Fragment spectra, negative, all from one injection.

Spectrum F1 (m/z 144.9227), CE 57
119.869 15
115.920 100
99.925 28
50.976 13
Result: Reads as inorganic or metal-containing ion. It comes off at 218 s.

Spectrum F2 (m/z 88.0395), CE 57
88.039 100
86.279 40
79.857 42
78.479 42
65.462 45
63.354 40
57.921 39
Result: Tentative composition C3H6NO2-. Possibly formed in the source. Some main peaks are unassigned, so the spectrum may be mixed. It comes off at 219 s.

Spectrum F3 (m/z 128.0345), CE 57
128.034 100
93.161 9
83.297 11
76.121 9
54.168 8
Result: Composition C5H6NO3-; not identified further. This scan alone may not settle the call. It comes off at 219 s.

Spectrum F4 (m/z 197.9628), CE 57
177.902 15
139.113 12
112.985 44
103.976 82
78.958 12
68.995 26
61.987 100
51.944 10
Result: Reads as salt cluster ion (C2NO5F3Na-). It comes off at 219 s.

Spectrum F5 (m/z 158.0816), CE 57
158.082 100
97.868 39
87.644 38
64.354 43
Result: Tentative composition C7H12NO3-. This scan alone may not settle the call. Some main peaks are unassigned, so the spectrum may be mixed. It comes off at 219 s.

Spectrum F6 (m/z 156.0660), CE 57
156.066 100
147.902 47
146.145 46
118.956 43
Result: Tentative composition C7H10NO3-. It comes off at 220 s.

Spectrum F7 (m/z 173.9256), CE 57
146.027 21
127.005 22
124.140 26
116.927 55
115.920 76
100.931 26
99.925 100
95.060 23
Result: Reads as metal adduct ion. It comes off at 221 s.

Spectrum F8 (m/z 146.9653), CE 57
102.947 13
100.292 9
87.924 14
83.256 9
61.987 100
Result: Reads as inorganic or metal-containing ion. This scan alone may not settle the call. It comes off at 221 s.

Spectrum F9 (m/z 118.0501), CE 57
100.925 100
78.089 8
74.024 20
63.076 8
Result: Tentative composition C4H8NO3-. It comes off at 221 s.

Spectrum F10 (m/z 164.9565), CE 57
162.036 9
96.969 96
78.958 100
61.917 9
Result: Tentative composition C2H3ClNaO5-. This ion alone may not settle the call. It comes off at 221 s.

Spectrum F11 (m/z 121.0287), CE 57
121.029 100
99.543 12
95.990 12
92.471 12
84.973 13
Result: Tentative composition C7H5O2-. Possibly formed in the source. It comes off at 221 s.

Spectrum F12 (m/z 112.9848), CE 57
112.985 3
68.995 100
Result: Mass differences fit CO2 to 68.995. Likely Trifluoroacetic acid, O=C(O)C(F)(F)F (C2HF3O2, [M-H]-). This scan alone may not settle the call. It comes off at 221 s.
Ranked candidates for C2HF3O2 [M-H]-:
  Trifluoroacetic acid, O=C(O)C(F)(F)F, p=0.77
  other, p=0.23

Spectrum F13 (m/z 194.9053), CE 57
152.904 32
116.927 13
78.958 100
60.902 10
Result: Reads as inorganic or metal-containing ion. This scan alone may not settle the call. It comes off at 222 s.

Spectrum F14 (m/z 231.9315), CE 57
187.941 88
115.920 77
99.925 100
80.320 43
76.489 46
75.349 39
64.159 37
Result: Reads as inorganic or metal-containing ion. This scan alone may not settle the call. It comes off at 222 s.

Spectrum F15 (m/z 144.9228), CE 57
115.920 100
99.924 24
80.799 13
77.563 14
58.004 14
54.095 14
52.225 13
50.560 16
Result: Reads as iron adduct ion (FeC2HO4-). This scan alone may not settle the call. It comes off at 223 s.

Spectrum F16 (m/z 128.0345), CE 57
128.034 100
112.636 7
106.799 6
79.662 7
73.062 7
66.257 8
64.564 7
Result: Tentative composition C5H6NO3-. This scan alone may not settle the call. It comes off at 223 s.

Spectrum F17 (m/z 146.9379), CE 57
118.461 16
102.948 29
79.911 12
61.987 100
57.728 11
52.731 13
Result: Reads as inorganic or metal-containing ion. This scan alone may not settle the call. The spectrum may be mixed. It comes off at 223 s.

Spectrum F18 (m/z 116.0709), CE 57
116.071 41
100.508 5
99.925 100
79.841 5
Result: Composition C5H10NO2-; not identified further. This scan alone may not settle the call. The spectrum may be mixed. It comes off at 224 s.

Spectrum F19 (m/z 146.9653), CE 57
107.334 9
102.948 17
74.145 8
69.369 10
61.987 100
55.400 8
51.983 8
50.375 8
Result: Reads as inorganic or metal-containing ion. This scan alone may not settle the call. It comes off at 225 s.

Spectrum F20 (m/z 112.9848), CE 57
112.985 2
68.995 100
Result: Mass differences fit CO2 to 68.995. Likely Trifluoroacetic acid, O=C(O)C(F)(F)F (C2HF3O2, [M-H]-). This scan alone may not settle the call. It comes off at 226 s.
Ranked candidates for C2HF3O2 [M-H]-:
  Trifluoroacetic acid, O=C(O)C(F)(F)F, p=0.77
  other, p=0.23

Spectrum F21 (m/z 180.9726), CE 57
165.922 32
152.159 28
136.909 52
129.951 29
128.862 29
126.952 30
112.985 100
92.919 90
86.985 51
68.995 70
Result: Reads as inorganic or metal-containing ion. It comes off at 226 s.

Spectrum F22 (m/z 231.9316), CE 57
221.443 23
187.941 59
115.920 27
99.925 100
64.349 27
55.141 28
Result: Reads as inorganic or metal-containing ion. This scan alone may not settle the call. It comes off at 227 s.

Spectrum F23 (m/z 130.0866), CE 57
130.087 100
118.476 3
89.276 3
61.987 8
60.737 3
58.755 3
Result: Tentative composition C6H12NO2-. This scan alone may not settle the call. It comes off at 227 s.

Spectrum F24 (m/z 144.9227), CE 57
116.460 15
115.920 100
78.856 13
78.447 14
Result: Reads as iron adduct ion (FeC2HO4-). This scan alone may not settle the call. It comes off at 227 s.

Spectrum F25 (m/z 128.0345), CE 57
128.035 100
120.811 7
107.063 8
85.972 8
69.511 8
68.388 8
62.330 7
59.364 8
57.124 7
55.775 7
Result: Tentative composition C5H6NO3-. This scan alone may not settle the call. It comes off at 228 s.

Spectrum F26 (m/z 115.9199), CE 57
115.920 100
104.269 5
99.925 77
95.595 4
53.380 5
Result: Reads as inorganic or metal-containing ion. This scan alone may not settle the call. The spectrum may be mixed. It comes off at 228 s.

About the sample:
MS platform: Thermo Q Exactive HF hybrid Orbitrap
Study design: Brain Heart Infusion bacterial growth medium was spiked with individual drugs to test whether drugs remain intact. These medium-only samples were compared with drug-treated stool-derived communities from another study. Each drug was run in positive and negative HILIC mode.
Run details: material: bacterial growth medium; run type: medium control; dose: 20 µM; treatment: Scopolaminehydrobromide; medium: Brain Heart Infusion
Study: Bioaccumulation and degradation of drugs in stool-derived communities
